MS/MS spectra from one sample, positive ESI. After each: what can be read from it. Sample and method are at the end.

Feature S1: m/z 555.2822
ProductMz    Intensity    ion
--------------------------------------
121.1000     22           C9H13+
123.1167     21           C9H15+
219.2125     32           C16H27+
237.2213     90           C16H29O+
238.2269     19
255.2292     16           C16H31O2+
311.2548     59           C19H35O3+
329.2682     100          C19H37O4+
330.2723     36
463.2349     16           C22H39O8S+ (loss of C3H8O3)
Which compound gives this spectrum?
Tentatively the lipid SQMG 16:1 (C25H46O11S, [M+H]+). RT = 4.6 min

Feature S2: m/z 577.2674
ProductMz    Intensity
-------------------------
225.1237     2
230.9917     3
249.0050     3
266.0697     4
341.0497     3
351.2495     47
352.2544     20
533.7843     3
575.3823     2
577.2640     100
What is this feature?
Tentatively the lipid SQMG 16:1 (C25H46O11S, [M+Na]+). This ion alone may not settle the call. RT = 4.6 min

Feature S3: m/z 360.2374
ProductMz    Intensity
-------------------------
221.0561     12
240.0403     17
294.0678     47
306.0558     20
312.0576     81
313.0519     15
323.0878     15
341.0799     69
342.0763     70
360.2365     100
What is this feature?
Best ion formula, uncertain: C22H34NOS+. This scan alone may not settle the call. Some main peaks are unassigned, so the spectrum may be mixed. RT = 5.2 min

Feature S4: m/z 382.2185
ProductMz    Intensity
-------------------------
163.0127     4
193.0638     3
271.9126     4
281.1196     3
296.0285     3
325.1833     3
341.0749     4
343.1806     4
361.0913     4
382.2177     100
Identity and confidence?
Best ion formula, uncertain: C22H33NNaOS+. This ion alone may not settle the call. RT = 5.4 min

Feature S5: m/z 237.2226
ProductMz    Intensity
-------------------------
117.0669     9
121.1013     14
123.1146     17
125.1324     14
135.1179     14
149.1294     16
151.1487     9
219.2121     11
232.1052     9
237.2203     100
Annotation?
Best ion formula, uncertain: C16H29O+. This scan alone may not settle the call. RT = 5.6 min

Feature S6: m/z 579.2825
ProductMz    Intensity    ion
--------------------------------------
230.9918     6
249.0036     6
335.2615     7            C18H39O3S+
341.0453     6
353.2652     50
354.2698     16
395.2809     6
513.3018     19           C25H46NaO9+ (loss of H2O2S)
514.3134     6
579.2803     100          C25H48NaO11S+ precursor
Identity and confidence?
Tentatively the lipid SQMG 16:0 (C25H48O11S, [M+Na]+). RT = 5.7 min

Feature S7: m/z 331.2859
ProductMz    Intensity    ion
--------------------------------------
135.1165     12           C10H15+
149.1313     16           C11H17+
219.2107     39           C16H27+
237.2217     100          C16H29O+ (loss of C3H10O3)
238.2236     26
255.2309     13           C16H31O2+ (loss of C3H8O2)
311.2575     81
312.2630     15
313.2707     13           C19H37O3+ (loss of H2O)
329.2680     19
Annotation?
Best ion formula, uncertain: C19H39O4+. RT = 5.7 min

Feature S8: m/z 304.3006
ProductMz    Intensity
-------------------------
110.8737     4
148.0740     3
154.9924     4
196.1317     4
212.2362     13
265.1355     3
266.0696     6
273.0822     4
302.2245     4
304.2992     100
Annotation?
[M]+ of C21H38N; a weak lead is Benzododecinium, CCCCCCCCCCCC[N+](C)(C)Cc1ccccc1 or something close to it. RT = 5.8 min

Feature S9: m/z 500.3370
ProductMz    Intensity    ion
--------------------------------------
257.1503     3            C15H22NaO2+
258.1496     1            C16H20NO2+
288.2060     1
370.2347     11           C21H33NNaO3+
371.2389     2
387.2497     11
388.2510     3
389.2501     1
400.2817     1
500.3353     100          C28H47NNaO5+ precursor
Best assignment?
Best ion formula, uncertain: C28H47NNaO5+. RT = 6.3 min

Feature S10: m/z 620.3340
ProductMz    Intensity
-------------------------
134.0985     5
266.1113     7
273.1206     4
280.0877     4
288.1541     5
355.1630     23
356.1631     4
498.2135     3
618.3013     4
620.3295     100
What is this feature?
Likely Yanucamide A, C#CCCCC1OC(=O)CCNC(=O)C(Cc2ccccc2)N(C)C(=O)C(C(C)C)OC(=O)C(C(C)C)NC(=O)C1(C)C (C33H47N3O7, [M+Na]+). RT = 6.5 min.
Chance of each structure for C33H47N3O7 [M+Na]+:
Yanucamide A, C#CCCCC1OC(=O)CCNC(=O)C(Cc2ccccc2)N(C)C(=O)C(C(C)C)OC(=O)C(C(C)C)NC(=O)C1(C)C: 73%
other: 27%

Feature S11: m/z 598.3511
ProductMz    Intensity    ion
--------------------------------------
134.0958     9            C9H12N+
238.1762     3
244.1331     100          C15H18NO2+
244.1730     4
245.1344     22
246.1413     6
355.2217     27           C18H31N2O5+
356.2234     7
509.2940     4
598.3442     4            C33H48N3O7+ precursor
Which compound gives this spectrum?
[M+H]+ of C33H47N3O7; a weak lead is Yanucamide A, C#CCCCC1OC(=O)CCNC(=O)C(Cc2ccccc2)N(C)C(=O)C(C(C)C)OC(=O)C(C(C)C)NC(=O)C1(C)C or something close to it. Likely class: Peptidomimetics. RT = 6.5 min.
Chance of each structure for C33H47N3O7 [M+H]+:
Yanucamide A, C#CCCCC1OC(=O)CCNC(=O)C(Cc2ccccc2)N(C)C(=O)C(C(C)C)OC(=O)C(C(C)C)NC(=O)C1(C)C: 30%
other: 70%

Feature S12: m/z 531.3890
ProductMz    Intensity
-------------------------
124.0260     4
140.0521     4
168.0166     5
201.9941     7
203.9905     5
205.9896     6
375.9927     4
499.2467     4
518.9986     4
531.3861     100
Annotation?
Ion formula C27H56NaO8+; adduct and structure open. This ion alone may not settle the call. RT = 6.8 min

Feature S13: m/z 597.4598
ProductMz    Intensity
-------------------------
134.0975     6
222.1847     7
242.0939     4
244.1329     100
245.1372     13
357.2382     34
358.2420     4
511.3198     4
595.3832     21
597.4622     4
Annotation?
Best ion formula, uncertain: C31H65O10+. This ion alone may not settle the call. RT = 6.9 min

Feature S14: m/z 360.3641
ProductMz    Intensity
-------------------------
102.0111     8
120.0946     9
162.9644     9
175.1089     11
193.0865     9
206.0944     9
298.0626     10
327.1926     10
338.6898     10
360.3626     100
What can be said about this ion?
Best ion formula, uncertain: C25H46N+. This scan alone may not settle the call. RT = 7.3 min

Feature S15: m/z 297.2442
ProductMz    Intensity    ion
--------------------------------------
121.1008     10           C9H13+
137.0962     12           C9H13O+
167.1444     10           C11H19O+
195.1346     13
205.1930     10           C15H25+ (loss of C3H8O3)
215.1780     18           C16H23+ (loss of C2H10O3)
223.2033     10           C15H27O+ (loss of C3H6O2)
233.1899     15           C16H25O+ (loss of C2H8O2)
251.2003     100          C16H27O2+ (loss of C2H6O)
252.2007     35
What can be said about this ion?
Best ion formula, uncertain: C18H33O3+. This scan alone may not settle the call. RT = 7.7 min

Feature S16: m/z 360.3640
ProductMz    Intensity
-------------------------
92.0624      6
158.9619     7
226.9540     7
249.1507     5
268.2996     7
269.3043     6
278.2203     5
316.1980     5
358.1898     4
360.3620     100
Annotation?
Ion formula C25H46N+; adduct and structure open. This scan alone may not settle the call. RT = 8.1 min

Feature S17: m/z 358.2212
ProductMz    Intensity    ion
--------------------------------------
97.0090      11           C5H5S+
131.0741     7
149.0314     13
152.0542     10           C8H10NS+
164.0528     14           C9H10NS+
178.0686     60           C10H12NS+
179.0745     14
258.1254     8
326.1885     14
358.2192     100          C22H32NOS+ precursor
What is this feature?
Ion C22H32NOS+, likely [M+H]+ of C22H31NOS; structure open. This scan alone may not settle the call. RT = 8.7 min.
Chance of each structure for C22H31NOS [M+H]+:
C=CCC(CCC=CC=CCCC=Cc1csc(C2CC2C)n1)OC (in silico): 7%
C=CCC(O)CCC(C)=CC=CCCC=Cc1csc(C2CC2C)n1: 6%
other: 87%

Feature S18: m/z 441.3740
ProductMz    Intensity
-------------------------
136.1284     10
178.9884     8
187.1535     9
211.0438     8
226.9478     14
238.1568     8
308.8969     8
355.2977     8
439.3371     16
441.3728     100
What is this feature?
Best ion formula, uncertain: C30H49O2+. This scan alone may not settle the call. RT = 9.7 min

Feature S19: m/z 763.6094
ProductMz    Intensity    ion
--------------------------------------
148.1079     5
291.1893     6
306.8857     7
311.2594     5            C19H35O3+
347.2187     5
393.2975     100
394.2996     30
495.2869     8            C25H44NaO8+
496.2907     7
509.2719     5
What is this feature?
Best ion formula, uncertain: C44H84NaO8+. This scan alone may not settle the call. RT = 10.2 min

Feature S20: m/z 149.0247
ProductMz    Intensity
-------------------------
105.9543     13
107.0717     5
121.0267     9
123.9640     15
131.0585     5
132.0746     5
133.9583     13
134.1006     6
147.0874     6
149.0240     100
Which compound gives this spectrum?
Reads as inorganic or metal-containing ion. RT = 10.3 min

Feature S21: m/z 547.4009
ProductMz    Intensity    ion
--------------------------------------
167.0703     8            C9H11O3+
193.0142     32           C9H5O5+
305.1376     100          C17H21O5+
306.1409     21
323.1494     13           C17H23O6+
379.2094     10           C21H31O6+
413.2696     8
544.3980     8
545.3698     16
547.4017     16           C33H55O6+ precursor
What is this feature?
[M+H]+ of C33H54O6; a weak lead is Tris(2-ethylhexyl)trimellitate, CCCCC(CC)COC(=O)c1ccc(C(=O)OCC(CC)CCCC)c(C(=O)OCC(CC)CCCC)c1 or something close to it. Likely class: Benzene and substituted derivatives. RT = 10.5 min.
Chance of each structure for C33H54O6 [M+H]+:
Tris(2-ethylhexyl)trimellitate, CCCCC(CC)COC(=O)c1ccc(C(=O)OCC(CC)CCCC)c(C(=O)OCC(CC)CCCC)c1: 25%
trioctyl benzene-1,2,4-tricarboxylate, CCCCCCCCOC(=O)c1ccc(C(=O)OCCCCCCCC)c(C(=O)OCCCCCCCC)c1: 18%
CCCCCC(C)COC(=O)c1ccc(C(=O)OCCC(C)CCCC)c(C(=O)OCCCCC(C)CC)c1: 6%
other: 51%

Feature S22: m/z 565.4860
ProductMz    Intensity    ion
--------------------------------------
158.9624     48
226.9516     53
294.9394     23
311.2578     100          C19H35O3+
312.2647     33
362.9251     46
430.9171     33
547.4731     51           C35H63O4+ (loss of H2O)
548.4739     38
565.4841     45           C35H65O5+ precursor
Which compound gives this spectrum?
Best ion formula, uncertain: C35H65O5+. RT = 11.8 min

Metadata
Species: Cyanobacteria
Mass spectrometer: maXis
Preparation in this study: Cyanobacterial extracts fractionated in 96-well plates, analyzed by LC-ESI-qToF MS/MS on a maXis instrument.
Method: LC-ESI-qToF MS/MS, maXis
Title: Cyanobacteria
